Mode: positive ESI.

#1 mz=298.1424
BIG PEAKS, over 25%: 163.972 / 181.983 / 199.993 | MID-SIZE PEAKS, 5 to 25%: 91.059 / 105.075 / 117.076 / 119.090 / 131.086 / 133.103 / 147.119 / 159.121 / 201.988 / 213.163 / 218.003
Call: Formula: undetermined. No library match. Retention time: 258 s.

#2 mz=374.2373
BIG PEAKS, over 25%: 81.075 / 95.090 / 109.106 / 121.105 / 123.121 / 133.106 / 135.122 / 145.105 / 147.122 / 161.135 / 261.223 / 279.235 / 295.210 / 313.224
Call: Formula: undetermined. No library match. Retention time: 268 s.

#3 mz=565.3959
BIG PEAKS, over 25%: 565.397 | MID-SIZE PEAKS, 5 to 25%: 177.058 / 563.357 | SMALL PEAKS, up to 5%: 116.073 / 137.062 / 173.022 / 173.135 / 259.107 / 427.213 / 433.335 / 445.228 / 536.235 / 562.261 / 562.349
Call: Formula: undetermined. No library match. Retention time: 276 s.

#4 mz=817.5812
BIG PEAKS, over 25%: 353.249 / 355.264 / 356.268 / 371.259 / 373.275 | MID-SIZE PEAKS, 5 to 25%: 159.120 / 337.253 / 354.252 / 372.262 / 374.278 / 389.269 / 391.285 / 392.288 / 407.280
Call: Ion formula C48H81O10+; adduct and structure open. This scan alone may not settle the call. Retention time: 316 s.

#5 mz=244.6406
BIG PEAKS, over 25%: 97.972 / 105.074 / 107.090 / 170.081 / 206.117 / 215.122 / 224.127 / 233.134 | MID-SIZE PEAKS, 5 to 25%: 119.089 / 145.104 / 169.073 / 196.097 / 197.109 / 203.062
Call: Formula: undetermined. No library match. Retention time: 330 s.

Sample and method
Organism: Mus musculus
Mass spectrometer: impact
Infection phase: post
Time: day 3 post-infection
Treatment: uninfected control
Latitude and longitude as deposited: 32.84 N, 117.26 W
Extract: 50% methanol
Material: feces
Health: healthy
Method: LC-MS C18 positive ESI, maXis Impact
Keywords: Chagas, fecal, Trypanosoma cruzi
